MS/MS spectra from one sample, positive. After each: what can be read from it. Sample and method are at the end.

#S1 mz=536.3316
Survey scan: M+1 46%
trace (<10%): m/z 140.1393	419.6794	454.4562	518.3264 [C26H49NO7P+ (H2O lost)]	536.3324 [precursor]
minor (10-30%): m/z 91.9514
dominant (>70%): m/z 104.1073 [C5H14NO+]	184.0740 [C5H15NO4P+]
Best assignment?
Tentatively the lipid LPC 18:2;O (C26H50NO8P, [M+H]+). Confidence 0.92. RT 1.8 min. CE 27.5.

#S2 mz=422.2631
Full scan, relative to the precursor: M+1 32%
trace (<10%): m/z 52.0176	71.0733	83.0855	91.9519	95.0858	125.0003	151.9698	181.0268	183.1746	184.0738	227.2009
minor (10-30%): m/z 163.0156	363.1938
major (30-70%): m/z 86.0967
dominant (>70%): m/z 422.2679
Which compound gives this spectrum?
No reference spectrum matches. Ranked ion formulas (unconfirmed): C20H41NO6P+ (score 0.26, explains 92%). By mass alone: 95.0858 C7H11+, 86.0967 C5H12N+. RT 1.9 min. CE 27.5.

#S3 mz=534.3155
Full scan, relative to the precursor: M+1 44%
trace (<10%): m/z 63.8893	72.9685	86.0967 [C5H12N+]	153.8835	227.7745	270.7168	534.3132
minor (10-30%): m/z 91.9523
major (30-70%): m/z 104.1074 [C5H14NO+]
dominant (>70%): m/z 184.0739 [C5H15NO4P+]
Best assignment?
Likely the lipid PC 18:2 (C26H48NO8P, [M+H]+). A better scan would help confirm this. Confidence 0.82. RT 1.9 min. CE 27.5.

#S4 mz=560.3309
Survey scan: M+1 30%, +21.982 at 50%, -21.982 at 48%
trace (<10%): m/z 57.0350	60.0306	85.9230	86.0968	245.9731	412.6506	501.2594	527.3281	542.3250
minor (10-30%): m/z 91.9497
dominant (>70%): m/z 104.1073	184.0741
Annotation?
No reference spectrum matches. No confident formula. By mass alone: 104.1073 C5H14NO+, 86.0968 C5H12N+. RT 1.9 min. CE 27.5.

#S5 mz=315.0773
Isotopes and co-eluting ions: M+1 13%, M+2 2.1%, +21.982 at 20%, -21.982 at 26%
trace (<10%): m/z 138.0530 [C5H9NNaO2+]	182.0429 [C6H9NNaO4+]	239.0651	257.0746 [C8H14N2NaO6+ (C2H2O2 lost)]
dominant (>70%): m/z 315.0807 [precursor]
Identity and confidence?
[M+Na]+ of C10H16N2O8, probably EDTA, O=C(O)CN(CCN(CC(=O)O)CC(=O)O)CC(=O)O. Confidence 0.72. RT 1.9 min. CE 27.5.
Possible structures for C10H16N2O8 [M+Na]+ (probability): EDTA, O=C(O)CN(CCN(CC(=O)O)CC(=O)O)CC(=O)O, p=0.72; something else, p=0.28

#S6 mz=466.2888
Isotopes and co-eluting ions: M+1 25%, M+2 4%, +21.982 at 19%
trace (<10%): m/z 60.0812	86.0967 [C5H12N+]	91.9520	125.0000	258.1112	283.2268	389.2091	448.2839 [C22H43NO6P+ (H2O lost)]	466.2942 [precursor]
dominant (>70%): m/z 104.1073 [C5H14NO+]	184.0739 [C5H15NO4P+]
Best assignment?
C22H45NO7P+; most likely C22H44NO7P as [M+H]+. No structure assigned. Class: Glycerophospholipids. Confidence 0.92. RT 2.0 min. CE 27.5.

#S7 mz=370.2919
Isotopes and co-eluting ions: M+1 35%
trace (<10%): m/z 51.9191	91.9516	109.1016	129.8420	135.1171	144.1025	191.1805 [C14H23+]	209.1911	287.0584	311.2227 [C18H31O4+ (C3H9N lost)]	337.3893
minor (10-30%): m/z 60.0812 [C3H10N+]
major (30-70%): m/z 370.2965 [precursor]
dominant (>70%): m/z 85.0287 [C4H5O2+]
Which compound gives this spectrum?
C21H40NO4+; most likely C21H40NO4 as [M]+. No structure assigned. Class: Fatty Acyls. Confidence 0.88. RT 2.0 min. CE 27.5.

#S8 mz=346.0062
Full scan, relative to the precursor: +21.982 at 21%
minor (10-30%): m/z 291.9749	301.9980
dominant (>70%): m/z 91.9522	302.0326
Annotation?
Likely inorganic or metal-containing ion. A better scan would help confirm this. Confidence 0.78. RT 2.0 min. CE 27.5.

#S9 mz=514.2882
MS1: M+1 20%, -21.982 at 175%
trace (<10%): m/z 84.9082	91.9555	309.2436	332.7207	393.8455	514.2935 [precursor]
minor (10-30%): m/z 86.0967 [C5H12N+]	91.9502	146.9825 [C2H5NaO4P+]
major (30-70%): m/z 455.2184 [C21H37NaO7P+ (C3H9N lost)]
dominant (>70%): m/z 104.1073 [C5H14NO+]	184.0741
Which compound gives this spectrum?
Tentatively the lipid LPC 16:2 (C24H46NO7P, [M+Na]+). Confidence 0.59. RT 2.1 min. CE 27.5.

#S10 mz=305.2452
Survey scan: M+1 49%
trace (<10%): m/z 56.9952	123.0445 [C7H7O2+]	193.1243	209.8140
major (30-70%): m/z 235.1699 [C15H23O2+ (C5H10 lost)]
dominant (>70%): m/z 305.2482 [precursor]
Best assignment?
Ion formula probably C20H33O2+. A better scan would help confirm this. Confidence 0.76. RT 2.2 min. CE 27.5.

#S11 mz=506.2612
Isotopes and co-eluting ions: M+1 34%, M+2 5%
trace (<10%): m/z 60.0811	71.0732	91.9514	285.2432	506.2640 [precursor]
minor (10-30%): m/z 86.0967 [C5H12N+]	162.9562 [C2H5KO4P+]	184.0739	447.1918 [C19H37KO7P+ (C3H9N lost)]
dominant (>70%): m/z 104.1073 [C5H14NO+]
Identity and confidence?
Tentatively the lipid LPC 14:0 (C22H46NO7P, [M+K]+). A better scan would help confirm this. Confidence 0.59. RT 2.2 min. CE 27.5.

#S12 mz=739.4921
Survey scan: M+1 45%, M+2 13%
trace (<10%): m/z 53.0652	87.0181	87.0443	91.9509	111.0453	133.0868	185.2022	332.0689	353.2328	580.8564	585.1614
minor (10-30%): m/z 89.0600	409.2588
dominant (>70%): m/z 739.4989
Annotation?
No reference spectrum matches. No confident formula. By mass alone: 111.0453 C6H7O2+, 89.0600 C4H9O2+, 87.0443 C4H7O2+. RT 2.2 min. CE 27.5.

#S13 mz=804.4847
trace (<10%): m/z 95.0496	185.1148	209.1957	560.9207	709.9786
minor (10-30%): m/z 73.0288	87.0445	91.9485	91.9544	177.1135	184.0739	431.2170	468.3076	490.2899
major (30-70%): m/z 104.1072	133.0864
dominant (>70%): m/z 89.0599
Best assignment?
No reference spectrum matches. No confident formula. By mass alone: 104.1072 C5H14NO+, 89.0599 C4H9O2+, 87.0445 C4H7O2+, 73.0288 C3H5O2+. The spectrum may be mixed. RT 2.2 min. CE 27.5.

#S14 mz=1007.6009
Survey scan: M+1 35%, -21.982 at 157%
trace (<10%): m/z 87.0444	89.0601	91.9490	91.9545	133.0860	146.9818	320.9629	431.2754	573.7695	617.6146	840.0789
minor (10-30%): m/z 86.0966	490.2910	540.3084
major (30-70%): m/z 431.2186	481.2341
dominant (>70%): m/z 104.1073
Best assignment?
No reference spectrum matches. No confident formula. By mass alone: 104.1073 C5H14NO+, 89.0601 C4H9O2+, 86.0966 C5H12N+. RT 2.3 min. CE 27.5.

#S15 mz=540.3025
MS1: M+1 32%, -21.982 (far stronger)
trace (<10%): m/z 91.9498	95.0859	335.2590	357.2406	437.2109	540.3095 [precursor]
minor (10-30%): m/z 86.0967 [C5H12N+]	146.9822 [C2H5NaO4P+]
dominant (>70%): m/z 104.1074 [C5H14NO+]	481.2341 [C23H39NaO7P+ (C3H9N lost)]
Identity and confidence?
C26H48NNaO7P+; most likely C26H48NO7P as [M+Na]+. No structure assigned. Class: Glycerophospholipids. Confidence 0.97. RT 2.3 min. CE 27.5.

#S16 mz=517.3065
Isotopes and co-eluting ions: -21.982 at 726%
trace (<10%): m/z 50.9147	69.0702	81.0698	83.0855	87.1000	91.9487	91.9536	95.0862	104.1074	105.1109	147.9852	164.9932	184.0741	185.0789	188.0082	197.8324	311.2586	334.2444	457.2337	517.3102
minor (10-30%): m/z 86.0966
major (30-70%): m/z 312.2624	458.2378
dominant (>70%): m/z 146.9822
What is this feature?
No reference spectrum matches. No confident formula. Neutral losses: C3H9N to 458.2378. By mass alone: 104.1074 C5H14NO+, 86.0966 C5H12N+. RT 2.3 min. CE 27.5.

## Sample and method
Sample origin: Mus musculus
Mass spectrometer: Thermo Q Exactive Orbitrap
This injection: medium: linoleic acid-enriched diet; treatment: vehicle; material: blood plasma; sample source: Plasma; diet: LA
Dataset: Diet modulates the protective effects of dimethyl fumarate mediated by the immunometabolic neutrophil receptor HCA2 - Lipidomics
